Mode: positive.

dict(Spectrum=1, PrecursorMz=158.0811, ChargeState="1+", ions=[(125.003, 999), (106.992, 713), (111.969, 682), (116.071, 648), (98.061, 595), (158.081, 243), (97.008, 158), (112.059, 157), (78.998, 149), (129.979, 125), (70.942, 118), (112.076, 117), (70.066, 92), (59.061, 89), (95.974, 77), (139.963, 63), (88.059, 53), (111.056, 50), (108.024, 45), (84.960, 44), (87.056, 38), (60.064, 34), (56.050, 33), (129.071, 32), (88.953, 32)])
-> The ion is C7H12NO3+. This scan alone may not settle the call. Some main peaks are unassigned, so the spectrum may be mixed. It comes off at 3.2 min.

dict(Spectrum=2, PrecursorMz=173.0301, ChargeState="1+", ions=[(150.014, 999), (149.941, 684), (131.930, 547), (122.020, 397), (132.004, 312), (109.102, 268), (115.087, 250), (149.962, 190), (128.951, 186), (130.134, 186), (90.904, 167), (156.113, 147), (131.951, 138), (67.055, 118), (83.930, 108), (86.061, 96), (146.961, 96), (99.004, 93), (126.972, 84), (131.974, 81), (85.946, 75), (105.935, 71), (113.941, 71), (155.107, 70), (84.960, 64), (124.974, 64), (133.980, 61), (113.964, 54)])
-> Likely inorganic or metal-containing ion. Estimated probability 0.80. It comes off at 3.2 min.

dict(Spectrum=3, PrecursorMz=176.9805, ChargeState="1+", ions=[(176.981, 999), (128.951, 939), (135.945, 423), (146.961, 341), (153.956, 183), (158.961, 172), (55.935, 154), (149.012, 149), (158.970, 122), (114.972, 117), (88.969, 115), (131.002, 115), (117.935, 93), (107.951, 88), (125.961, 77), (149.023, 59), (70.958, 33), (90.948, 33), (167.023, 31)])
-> Likely inorganic or metal-containing ion. Estimated probability 0.80. It comes off at 3.2 min.

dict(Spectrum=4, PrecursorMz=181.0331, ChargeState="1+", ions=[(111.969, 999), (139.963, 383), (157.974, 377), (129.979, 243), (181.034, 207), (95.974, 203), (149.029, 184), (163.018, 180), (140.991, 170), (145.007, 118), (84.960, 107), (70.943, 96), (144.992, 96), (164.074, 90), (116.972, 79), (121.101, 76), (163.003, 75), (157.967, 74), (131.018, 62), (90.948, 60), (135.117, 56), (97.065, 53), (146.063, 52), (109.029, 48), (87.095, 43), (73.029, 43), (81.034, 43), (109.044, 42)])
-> Likely inorganic or metal-containing ion. Estimated probability 0.80. It comes off at 3.3 min.

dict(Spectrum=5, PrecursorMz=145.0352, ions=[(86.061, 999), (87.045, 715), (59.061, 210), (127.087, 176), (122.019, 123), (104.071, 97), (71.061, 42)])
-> No annotation. It comes off at 3.2 min.

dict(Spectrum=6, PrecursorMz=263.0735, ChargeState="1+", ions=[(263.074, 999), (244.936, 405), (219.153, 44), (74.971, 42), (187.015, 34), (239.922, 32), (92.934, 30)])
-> Tentative composition C8H16NaO8+. Another ion of the same compound would help confirm this. It comes off at 3.2 min.

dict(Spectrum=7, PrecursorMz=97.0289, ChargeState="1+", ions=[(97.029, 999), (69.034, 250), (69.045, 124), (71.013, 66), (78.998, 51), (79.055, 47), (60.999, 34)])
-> Ion C5H5O2+, likely [M+H]+ of C5H4O2; structure open. This scan alone may not settle the call. Estimated probability 0.70. It comes off at 3.3 min.
Peak assignments: m/z 97.029 C5H5O2+ precursor | m/z 71.013 C3H3O2+ | m/z 69.034 C4H5O+
Candidates for C5H4O2 [M+H]+, with the chance of each: 0.38 4-Pyrone, O=c1ccocc1 | 0.07 Furfural, O=Cc1ccco1 | 0.03 pent-4-yne-2,3-dione, C#CC(=O)C(C)=O | 0.03 2-Pyrone, O=c1cccco1 | 0.49 something else

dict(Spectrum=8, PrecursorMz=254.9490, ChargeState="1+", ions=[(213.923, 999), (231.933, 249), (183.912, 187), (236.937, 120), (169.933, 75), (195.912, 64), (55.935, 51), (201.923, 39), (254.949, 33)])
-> Likely inorganic or metal-containing ion. Estimated probability 0.80. It comes off at 3.2 min.

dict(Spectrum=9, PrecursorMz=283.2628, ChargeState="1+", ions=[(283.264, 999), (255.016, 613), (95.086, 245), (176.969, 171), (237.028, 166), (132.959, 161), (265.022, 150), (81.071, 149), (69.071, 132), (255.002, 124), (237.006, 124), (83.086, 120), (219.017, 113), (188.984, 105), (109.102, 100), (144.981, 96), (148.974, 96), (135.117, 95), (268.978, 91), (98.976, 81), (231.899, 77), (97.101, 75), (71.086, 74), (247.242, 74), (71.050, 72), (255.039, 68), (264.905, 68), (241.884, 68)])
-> Tentative composition C18H35O2+. It comes off at 3.2 min.

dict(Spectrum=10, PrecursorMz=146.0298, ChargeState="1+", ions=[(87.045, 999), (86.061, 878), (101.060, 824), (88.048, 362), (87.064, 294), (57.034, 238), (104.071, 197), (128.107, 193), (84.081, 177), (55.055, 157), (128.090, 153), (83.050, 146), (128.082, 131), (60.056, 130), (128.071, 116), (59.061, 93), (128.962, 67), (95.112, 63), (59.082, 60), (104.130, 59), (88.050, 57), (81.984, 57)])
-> Unassigned. It comes off at 3.2 min.

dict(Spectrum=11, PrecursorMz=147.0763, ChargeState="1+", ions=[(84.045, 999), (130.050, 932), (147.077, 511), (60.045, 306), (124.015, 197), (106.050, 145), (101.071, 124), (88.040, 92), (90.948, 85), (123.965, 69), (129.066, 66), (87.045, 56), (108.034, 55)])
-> [M+H]+ of C5H10N2O3, probably Glutamine, NC(=O)CCC(N)C(=O)O. Likely class: Carboxylic acids and derivatives. Estimated probability 0.77. It comes off at 3.2 min.
Peak assignments: m/z 147.077 C5H11N2O3+ precursor | m/z 130.050 C5H8NO3+ | m/z 129.066 C5H9N2O2+ | m/z 106.050 C3H8NO3+ | m/z 101.071 C4H9N2O+ | m/z 88.040 C3H6NO2+ | m/z 87.045 C4H7O2+ | m/z 84.045 C4H6NO+ | m/z 60.045 C2H6NO+
Candidates for C5H10N2O3 [M+H]+, with the chance of each: 0.77 Glutamine, NC(=O)CCC(N)C(=O)O | 0.23 something else

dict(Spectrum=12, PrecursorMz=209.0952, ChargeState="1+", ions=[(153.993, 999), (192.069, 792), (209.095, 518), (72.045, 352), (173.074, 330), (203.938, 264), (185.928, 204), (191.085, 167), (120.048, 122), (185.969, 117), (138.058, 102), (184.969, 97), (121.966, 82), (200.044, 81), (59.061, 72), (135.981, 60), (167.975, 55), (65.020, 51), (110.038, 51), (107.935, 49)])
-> Precursor loses NH3 to 192.069, H2O to 191.085, 2 H2O to 173.074. Low-mass fragments fit 72.045 C3H6NO+, 59.061 C2H7N2+. It comes off at 3.2 min.

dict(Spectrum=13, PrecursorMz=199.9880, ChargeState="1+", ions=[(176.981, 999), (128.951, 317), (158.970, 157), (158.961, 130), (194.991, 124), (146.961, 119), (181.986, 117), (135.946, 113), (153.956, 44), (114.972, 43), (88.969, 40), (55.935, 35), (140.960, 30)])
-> Likely inorganic or metal-containing ion. Estimated probability 0.80. It comes off at 3.2 min.

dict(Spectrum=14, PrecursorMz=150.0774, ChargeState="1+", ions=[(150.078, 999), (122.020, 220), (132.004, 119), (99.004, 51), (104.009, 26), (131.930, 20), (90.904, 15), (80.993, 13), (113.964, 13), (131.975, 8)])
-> Tentative composition C6H8N5+. It comes off at 3.2 min.

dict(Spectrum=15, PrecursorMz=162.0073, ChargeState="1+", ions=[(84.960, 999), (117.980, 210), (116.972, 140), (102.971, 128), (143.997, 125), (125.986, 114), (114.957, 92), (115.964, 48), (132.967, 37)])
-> Likely inorganic or metal-containing ion. Estimated probability 0.80. It comes off at 3.2 min.

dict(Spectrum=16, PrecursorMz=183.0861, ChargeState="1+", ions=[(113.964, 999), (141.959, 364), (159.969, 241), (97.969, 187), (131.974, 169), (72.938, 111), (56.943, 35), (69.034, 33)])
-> The ion is C6H15O6+. Some main peaks are unassigned, so the spectrum may be mixed. It comes off at 3.2 min.

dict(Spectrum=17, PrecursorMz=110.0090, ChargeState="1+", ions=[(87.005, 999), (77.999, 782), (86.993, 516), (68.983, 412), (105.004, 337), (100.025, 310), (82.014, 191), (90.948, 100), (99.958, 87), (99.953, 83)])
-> Reads as magnesium adduct ion (MgC3H4NO2+). Estimated probability 0.96. It comes off at 3.2 min.

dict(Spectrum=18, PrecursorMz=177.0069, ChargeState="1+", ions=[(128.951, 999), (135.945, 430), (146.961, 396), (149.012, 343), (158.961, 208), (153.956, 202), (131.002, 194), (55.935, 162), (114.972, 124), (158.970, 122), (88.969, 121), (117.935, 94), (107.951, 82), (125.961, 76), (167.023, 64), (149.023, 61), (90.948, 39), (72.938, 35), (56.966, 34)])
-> Likely inorganic or metal-containing ion. Estimated probability 0.80. It comes off at 3.3 min.

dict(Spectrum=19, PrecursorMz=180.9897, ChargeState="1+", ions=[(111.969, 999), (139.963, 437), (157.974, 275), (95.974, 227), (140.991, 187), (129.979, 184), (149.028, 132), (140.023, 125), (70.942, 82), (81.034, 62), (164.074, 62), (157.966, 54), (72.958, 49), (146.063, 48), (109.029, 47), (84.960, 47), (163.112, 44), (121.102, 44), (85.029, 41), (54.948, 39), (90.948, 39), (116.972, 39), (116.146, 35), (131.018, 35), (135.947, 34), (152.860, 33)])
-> Likely inorganic or metal-containing ion. Estimated probability 0.80. It comes off at 3.2 min.

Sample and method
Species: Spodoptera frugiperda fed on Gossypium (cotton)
Instrument: Q Exactive
Preparation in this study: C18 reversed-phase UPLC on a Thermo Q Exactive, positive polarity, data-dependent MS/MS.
Sample metadata: material: larval faeces; method: C18 reversed phase UPLC, positive mode, Q Exactive
Title: Massive Cotton pos gutcontent faeces
MassIVE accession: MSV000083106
